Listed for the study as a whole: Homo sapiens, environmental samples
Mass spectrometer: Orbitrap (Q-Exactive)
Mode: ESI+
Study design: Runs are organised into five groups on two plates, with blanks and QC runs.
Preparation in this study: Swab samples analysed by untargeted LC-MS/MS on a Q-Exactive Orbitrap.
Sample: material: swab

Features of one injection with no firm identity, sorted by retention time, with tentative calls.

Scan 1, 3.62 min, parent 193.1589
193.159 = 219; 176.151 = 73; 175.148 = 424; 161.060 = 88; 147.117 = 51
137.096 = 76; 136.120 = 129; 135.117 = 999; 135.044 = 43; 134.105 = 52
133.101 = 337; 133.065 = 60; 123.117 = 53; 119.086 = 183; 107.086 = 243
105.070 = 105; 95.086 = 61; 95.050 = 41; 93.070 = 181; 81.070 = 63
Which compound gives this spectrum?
C13H21O+; most likely C13H20O as [M+H]+. No structure assigned.
Ranked candidates for C13H20O [M+H]+: 0.10 Ionone, CC(=O)C=CC1C(C)=CCCC1(C)C; 0.05 1-(3-methyl-6-prop-1-en-2-ylcyclohex-2-en-1-yl)propan-2-one, C=C(C)C1CCC(C)=CC1CC(C)=O; 0.04 pseudoionone, CC(=O)C=CC=C(C)CCC=C(C)C; 0.81 something else
Peak assignments: 193.159 precursor; 175.148 C13H19+; 147.117 C11H15+; 137.096 C9H13O+; 135.117 C10H15+; 133.101 C10H13+; 123.117 C9H15+; 119.086 C9H11+; 107.086 C8H11+; 105.070 C8H9+; 95.086 C7H11+; 95.050 C6H7O+; 93.070 C7H9+; 81.070 C6H9+

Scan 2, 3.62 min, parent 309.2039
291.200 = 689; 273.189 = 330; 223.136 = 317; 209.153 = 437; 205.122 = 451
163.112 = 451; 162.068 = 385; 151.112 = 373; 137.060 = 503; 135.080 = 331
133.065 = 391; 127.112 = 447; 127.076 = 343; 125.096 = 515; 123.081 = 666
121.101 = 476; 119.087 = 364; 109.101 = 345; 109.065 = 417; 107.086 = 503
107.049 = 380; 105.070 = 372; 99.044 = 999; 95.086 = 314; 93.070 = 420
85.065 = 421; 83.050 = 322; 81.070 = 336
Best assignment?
Fragments with one fitting formula: 127.112 C8H15O+, 127.076 C7H11O2+, 125.096 C8H13O+, 109.101 C8H13+, 109.065 C7H9O+, 107.086 C8H11+, 107.049 C7H7O+, 105.070 C8H9+, 99.044 C5H7O2+, 95.086 C7H11+, 93.070 C7H9+, 85.065 C5H9O+, 83.050 C5H7O+, 81.070 C6H9+.

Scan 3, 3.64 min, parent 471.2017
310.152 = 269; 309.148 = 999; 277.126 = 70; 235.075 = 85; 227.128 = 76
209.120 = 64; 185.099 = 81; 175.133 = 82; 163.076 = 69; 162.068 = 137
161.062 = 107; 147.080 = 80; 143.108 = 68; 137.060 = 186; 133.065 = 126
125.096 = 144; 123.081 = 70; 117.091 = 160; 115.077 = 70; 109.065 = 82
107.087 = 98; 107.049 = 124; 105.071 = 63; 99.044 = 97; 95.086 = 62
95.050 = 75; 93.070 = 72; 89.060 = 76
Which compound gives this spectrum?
Tentative composition C26H31O8+.
Peak assignments: 309.148 C20H21O3+; 235.075 C16H11O2+; 227.128 C12H19O4+; 175.133 C9H19O3+; 163.076 C10H11O2+; 162.068 C10H10O2+•; 147.080 C10H11O+; 137.060 C8H9O2+; 133.065 C9H9O+; 125.096 C8H13O+; 123.081 C8H11O+; 117.091 C6H13O2+; 109.065 C7H9O+; 107.049 C7H7O+; 99.044 C5H7O2+; 95.086 C7H11+; 95.050 C6H7O+; 93.070 C7H9+; 89.060 C4H9O2+

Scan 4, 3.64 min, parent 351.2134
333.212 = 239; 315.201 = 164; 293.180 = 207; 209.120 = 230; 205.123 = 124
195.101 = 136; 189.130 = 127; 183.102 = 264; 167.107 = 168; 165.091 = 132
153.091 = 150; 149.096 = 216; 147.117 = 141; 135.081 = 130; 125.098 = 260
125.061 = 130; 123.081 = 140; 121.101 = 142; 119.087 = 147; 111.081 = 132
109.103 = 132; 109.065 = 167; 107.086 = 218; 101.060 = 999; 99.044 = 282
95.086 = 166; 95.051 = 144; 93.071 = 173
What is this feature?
Fragments with one fitting formula: 149.096 C10H13O+, 147.117 C11H15+, 135.081 C9H11O+, 123.081 C8H11O+, 121.101 C9H13+, 111.081 C7H11O+, 109.065 C7H9O+, 107.086 C8H11+, 101.060 C5H9O2+, 99.044 C5H7O2+, 95.086 C7H11+.

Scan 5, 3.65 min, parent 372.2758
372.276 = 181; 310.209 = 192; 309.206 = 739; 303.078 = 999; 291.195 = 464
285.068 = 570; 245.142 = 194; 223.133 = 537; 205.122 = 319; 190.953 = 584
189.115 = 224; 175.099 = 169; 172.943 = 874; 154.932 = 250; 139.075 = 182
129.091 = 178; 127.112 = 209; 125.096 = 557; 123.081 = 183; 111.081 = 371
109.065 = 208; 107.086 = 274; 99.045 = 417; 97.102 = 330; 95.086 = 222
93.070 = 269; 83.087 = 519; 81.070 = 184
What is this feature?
Tentative composition C20H38NO5+. A better scan would help confirm this.
Peak assignments: 372.276 precursor; 309.206 C18H29O4+; 291.195 C18H27O3+; 189.115 C12H15NO+•; 175.099 C11H13NO+•; 139.075 C8H11O2+; 129.091 C7H13O2+; 127.112 C8H15O+; 125.096 C8H13O+; 123.081 C8H11O+; 111.081 C7H11O+; 109.065 C7H9O+; 107.086 C8H11+; 99.045 C5H7O2+; 97.102 C7H13+; 95.086 C7H11+; 93.070 C7H9+; 81.070 C6H9+

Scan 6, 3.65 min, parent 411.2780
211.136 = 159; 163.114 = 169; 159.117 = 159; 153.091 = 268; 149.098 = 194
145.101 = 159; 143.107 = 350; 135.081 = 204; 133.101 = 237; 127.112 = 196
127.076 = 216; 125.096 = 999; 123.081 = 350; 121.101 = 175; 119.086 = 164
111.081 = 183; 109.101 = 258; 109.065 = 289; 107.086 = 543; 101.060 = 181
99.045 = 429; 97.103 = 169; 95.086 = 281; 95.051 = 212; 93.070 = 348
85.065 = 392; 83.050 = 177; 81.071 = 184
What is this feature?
Fragments with one fitting formula: 159.117 C12H15+, 145.101 C11H13+, 143.107 C8H15O2+, 135.081 C9H11O+, 133.101 C10H13+, 127.112 C8H15O+, 127.076 C7H11O2+, 125.096 C8H13O+, 123.081 C8H11O+, 121.101 C9H13+, 119.086 C9H11+, 111.081 C7H11O+, 109.101 C8H13+, 109.065 C7H9O+, 107.086 C8H11+, 101.060 C5H9O2+, 99.045 C5H7O2+, 95.086 C7H11+, 93.070 C7H9+, 85.065 C5H9O+, 83.050 C5H7O+.

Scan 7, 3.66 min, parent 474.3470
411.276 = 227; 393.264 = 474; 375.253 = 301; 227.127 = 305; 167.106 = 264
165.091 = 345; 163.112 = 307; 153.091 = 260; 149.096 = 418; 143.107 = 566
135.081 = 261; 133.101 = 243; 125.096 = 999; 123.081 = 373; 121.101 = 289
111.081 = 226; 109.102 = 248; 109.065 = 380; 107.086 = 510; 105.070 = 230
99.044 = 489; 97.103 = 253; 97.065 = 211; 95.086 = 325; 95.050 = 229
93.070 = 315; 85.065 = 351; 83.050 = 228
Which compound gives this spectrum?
Fragments with one fitting formula: 163.112 C11H15O+, 149.096 C10H13O+, 143.107 C8H15O2+, 135.081 C9H11O+, 133.101 C10H13+, 125.096 C8H13O+, 123.081 C8H11O+, 121.101 C9H13+, 111.081 C7H11O+, 109.102 C8H13+, 109.065 C7H9O+, 107.086 C8H11+, 105.070 C8H9+, 99.044 C5H7O2+, 97.065 C6H9O+, 95.086 C7H11+, 95.050 C6H7O+, 93.070 C7H9+, 85.065 C5H9O+, 83.050 C5H7O+.

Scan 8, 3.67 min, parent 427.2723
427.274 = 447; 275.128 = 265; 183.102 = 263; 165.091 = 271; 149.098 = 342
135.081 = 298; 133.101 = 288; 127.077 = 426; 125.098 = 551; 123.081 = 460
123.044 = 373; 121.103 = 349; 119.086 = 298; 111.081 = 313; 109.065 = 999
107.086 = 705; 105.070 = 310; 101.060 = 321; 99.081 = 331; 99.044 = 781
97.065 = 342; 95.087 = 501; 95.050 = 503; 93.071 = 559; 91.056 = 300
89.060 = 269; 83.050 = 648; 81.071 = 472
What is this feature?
Fragments with one fitting formula: 135.081 C9H11O+, 133.101 C10H13+, 123.081 C8H11O+, 123.044 C7H7O2+, 119.086 C9H11+, 111.081 C7H11O+, 109.065 C7H9O+, 107.086 C8H11+, 105.070 C8H9+, 101.060 C5H9O2+, 99.081 C6H11O+, 99.044 C5H7O2+, 97.065 C6H9O+, 95.050 C6H7O+, 89.060 C4H9O2+, 83.050 C5H7O+, 81.071 C6H9+.

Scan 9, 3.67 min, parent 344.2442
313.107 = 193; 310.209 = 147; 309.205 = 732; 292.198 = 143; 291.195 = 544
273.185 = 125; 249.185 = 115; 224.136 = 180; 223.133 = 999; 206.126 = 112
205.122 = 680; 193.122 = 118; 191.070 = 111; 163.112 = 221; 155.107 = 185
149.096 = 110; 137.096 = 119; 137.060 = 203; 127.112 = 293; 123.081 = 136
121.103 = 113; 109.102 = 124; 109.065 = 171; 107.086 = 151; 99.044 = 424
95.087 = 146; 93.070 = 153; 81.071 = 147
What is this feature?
C18H34NO5+; most likely C18H30O5 as [M+NH4]+. No structure assigned.
Peak assignments: 309.205 C18H29O4+; 291.195 C18H27O3+; 273.185 C18H25O2+; 249.185 C16H25O2+; 163.112 C11H15O+; 155.107 C9H15O2+; 149.096 C10H13O+; 137.096 C9H13O+; 137.060 C8H9O2+; 127.112 C8H15O+; 123.081 C8H11O+; 109.102 C8H13+; 109.065 C7H9O+; 107.086 C8H11+; 99.044 C5H7O2+; 93.070 C7H9+

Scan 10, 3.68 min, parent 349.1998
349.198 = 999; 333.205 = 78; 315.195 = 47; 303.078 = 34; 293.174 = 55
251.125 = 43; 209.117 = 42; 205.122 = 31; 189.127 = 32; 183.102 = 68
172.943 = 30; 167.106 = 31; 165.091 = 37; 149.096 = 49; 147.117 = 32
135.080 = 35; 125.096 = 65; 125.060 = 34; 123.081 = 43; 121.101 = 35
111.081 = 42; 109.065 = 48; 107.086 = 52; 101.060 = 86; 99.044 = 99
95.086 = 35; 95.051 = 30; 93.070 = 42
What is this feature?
Fragments with one fitting formula: 149.096 C10H13O+, 147.117 C11H15+, 135.080 C9H11O+, 125.096 C8H13O+, 125.060 C7H9O2+, 123.081 C8H11O+, 121.101 C9H13+, 111.081 C7H11O+, 109.065 C7H9O+, 107.086 C8H11+, 101.060 C5H9O2+, 99.044 C5H7O2+, 95.086 C7H11+, 93.070 C7H9+. Tentative formulas, best first: C20H29O5+ (score 0.39, explains 91%).

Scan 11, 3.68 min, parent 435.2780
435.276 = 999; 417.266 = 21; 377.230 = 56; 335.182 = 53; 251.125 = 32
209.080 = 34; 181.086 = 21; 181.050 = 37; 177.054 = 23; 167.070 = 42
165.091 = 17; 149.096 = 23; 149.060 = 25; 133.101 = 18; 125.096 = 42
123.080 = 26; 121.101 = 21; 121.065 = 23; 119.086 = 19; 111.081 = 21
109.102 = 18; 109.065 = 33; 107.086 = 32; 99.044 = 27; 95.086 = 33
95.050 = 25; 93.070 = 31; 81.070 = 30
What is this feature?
Fragments with one fitting formula: 149.096 C10H13O+, 133.101 C10H13+, 125.096 C8H13O+, 123.080 C8H11O+, 121.101 C9H13+, 121.065 C8H9O+, 119.086 C9H11+, 111.081 C7H11O+, 109.102 C8H13+, 109.065 C7H9O+, 107.086 C8H11+, 99.044 C5H7O2+, 95.086 C7H11+, 95.050 C6H7O+, 93.070 C7H9+, 81.070 C6H9+.

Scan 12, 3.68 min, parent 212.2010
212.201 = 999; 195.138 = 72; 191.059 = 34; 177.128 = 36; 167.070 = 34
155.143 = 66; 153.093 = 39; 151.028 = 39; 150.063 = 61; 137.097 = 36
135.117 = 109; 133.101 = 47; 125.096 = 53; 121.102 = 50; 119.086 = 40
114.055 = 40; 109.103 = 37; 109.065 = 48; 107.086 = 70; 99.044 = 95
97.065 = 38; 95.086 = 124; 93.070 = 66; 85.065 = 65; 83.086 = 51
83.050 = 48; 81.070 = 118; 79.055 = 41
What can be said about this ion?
The ion is C13H26NO+.

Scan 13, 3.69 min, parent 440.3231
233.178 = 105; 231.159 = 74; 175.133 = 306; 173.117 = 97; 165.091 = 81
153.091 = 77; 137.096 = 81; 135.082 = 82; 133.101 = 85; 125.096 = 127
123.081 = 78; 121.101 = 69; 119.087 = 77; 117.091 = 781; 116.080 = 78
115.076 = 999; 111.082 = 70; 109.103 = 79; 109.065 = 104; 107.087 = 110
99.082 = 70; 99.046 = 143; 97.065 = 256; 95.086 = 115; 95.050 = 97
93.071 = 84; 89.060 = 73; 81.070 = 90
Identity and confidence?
Tentative composition C21H46NO8+. A better scan would help confirm this.
Peak assignments: 233.178 C15H23NO+•; 231.159 C12H23O4+; 175.133 C9H19O3+; 173.117 C9H17O3+; 165.091 C10H13O2+; 153.091 C9H13O2+; 137.096 C9H13O+; 133.101 C10H13+; 125.096 C8H13O+; 123.081 C8H11O+; 121.101 C9H13+; 117.091 C6H13O2+; 115.076 C6H11O2+; 109.065 C7H9O+; 97.065 C6H9O+; 95.086 C7H11+; 95.050 C6H7O+; 89.060 C4H9O2+; 81.070 C6H9+

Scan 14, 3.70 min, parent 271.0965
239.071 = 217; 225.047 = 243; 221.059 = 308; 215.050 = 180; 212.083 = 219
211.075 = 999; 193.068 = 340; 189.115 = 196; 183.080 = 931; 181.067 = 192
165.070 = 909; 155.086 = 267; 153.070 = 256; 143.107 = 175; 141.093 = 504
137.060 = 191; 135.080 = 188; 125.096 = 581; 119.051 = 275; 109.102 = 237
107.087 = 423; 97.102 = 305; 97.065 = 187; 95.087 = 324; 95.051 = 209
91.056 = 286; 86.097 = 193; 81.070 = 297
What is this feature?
Losses from the precursor: CH4O to 239.071, C2H4O2 to 211.075. Fragments with one fitting formula: 155.086 C12H11+, 143.107 C8H15O2+, 137.060 C8H9O2+, 135.080 C9H11O+, 109.102 C8H13+, 97.102 C7H13+, 97.065 C6H9O+, 86.097 C5H12N+, 81.070 C6H9+.

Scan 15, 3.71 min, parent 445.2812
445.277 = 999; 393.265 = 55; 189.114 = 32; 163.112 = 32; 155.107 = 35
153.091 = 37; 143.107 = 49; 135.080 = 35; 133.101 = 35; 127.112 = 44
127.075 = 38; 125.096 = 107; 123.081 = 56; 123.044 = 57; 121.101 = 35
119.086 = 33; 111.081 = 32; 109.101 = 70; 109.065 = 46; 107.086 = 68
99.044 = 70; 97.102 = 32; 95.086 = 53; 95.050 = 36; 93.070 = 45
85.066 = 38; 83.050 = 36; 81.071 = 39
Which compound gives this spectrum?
Fragments with one fitting formula: 163.112 C11H15O+, 155.107 C9H15O2+, 143.107 C8H15O2+, 135.080 C9H11O+, 133.101 C10H13+, 127.112 C8H15O+, 127.075 C7H11O2+, 125.096 C8H13O+, 123.081 C8H11O+, 123.044 C7H7O2+, 121.101 C9H13+, 119.086 C9H11+, 111.081 C7H11O+, 109.101 C8H13+, 109.065 C7H9O+, 107.086 C8H11+, 99.044 C5H7O2+, 97.102 C7H13+, 95.086 C7H11+, 95.050 C6H7O+, 93.070 C7H9+, 83.050 C5H7O+, 81.071 C6H9+. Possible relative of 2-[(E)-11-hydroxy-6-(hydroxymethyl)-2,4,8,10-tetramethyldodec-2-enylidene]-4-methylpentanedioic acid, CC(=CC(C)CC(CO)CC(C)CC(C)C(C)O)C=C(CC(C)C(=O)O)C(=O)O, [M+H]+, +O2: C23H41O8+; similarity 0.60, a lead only.

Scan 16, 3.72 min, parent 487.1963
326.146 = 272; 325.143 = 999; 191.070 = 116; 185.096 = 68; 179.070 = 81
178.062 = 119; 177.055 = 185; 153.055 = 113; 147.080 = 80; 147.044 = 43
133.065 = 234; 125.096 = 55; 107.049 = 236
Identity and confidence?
Tentative composition C26H31O9+. A better scan would help confirm this.
Peak assignments: 325.143 C20H21O4+; 191.070 C11H11O3+; 185.096 C13H13O+; 179.070 C10H11O3+; 178.062 C10H10O3+•; 177.055 C10H9O3+; 153.055 C8H9O3+; 147.080 C10H11O+; 147.044 C9H7O2+; 133.065 C9H9O+; 125.096 C8H13O+; 107.049 C7H7O+

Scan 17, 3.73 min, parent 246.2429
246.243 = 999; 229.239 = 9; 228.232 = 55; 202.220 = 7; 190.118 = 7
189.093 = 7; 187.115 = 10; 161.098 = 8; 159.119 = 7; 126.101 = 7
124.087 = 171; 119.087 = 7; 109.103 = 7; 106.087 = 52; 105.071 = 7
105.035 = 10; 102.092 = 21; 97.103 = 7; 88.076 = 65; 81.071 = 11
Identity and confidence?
The ion is C14H32NO2+.
Peak assignments: 246.243 precursor; 228.232 C14H30NO+

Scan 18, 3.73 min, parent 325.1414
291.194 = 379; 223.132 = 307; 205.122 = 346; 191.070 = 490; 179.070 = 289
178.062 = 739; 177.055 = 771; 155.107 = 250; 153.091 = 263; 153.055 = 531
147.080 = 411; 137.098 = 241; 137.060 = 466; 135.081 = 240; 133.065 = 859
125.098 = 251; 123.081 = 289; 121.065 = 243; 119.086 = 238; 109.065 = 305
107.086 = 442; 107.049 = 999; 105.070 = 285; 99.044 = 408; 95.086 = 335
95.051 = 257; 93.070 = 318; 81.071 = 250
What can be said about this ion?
Fragments with one fitting formula: 155.107 C9H15O2+, 153.055 C8H9O3+, 135.081 C9H11O+, 123.081 C8H11O+, 121.065 C8H9O+, 119.086 C9H11+, 109.065 C7H9O+, 107.086 C8H11+, 107.049 C7H7O+, 105.070 C8H9+, 99.044 C5H7O2+, 95.086 C7H11+, 93.070 C7H9+. Tentative formulas, best first: C13H26O7P+ (score 0.31, explains 87%).

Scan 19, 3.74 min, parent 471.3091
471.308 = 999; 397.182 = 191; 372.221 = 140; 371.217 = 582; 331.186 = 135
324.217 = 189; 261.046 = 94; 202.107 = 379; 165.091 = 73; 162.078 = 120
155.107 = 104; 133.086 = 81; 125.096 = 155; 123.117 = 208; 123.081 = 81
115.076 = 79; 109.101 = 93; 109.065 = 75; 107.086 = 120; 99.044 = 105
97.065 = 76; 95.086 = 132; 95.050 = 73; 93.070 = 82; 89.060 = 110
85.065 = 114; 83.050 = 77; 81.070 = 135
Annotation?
Fragments with one fitting formula: 155.107 C9H15O2+, 133.086 C6H13O3+, 125.096 C8H13O+, 123.117 C9H15+, 123.081 C8H11O+, 115.076 C6H11O2+, 109.101 C8H13+, 109.065 C7H9O+, 107.086 C8H11+, 99.044 C5H7O2+, 97.065 C6H9O+, 95.086 C7H11+, 95.050 C6H7O+, 93.070 C7H9+, 89.060 C4H9O2+, 85.065 C5H9O+, 83.050 C5H7O+, 81.070 C6H9+.
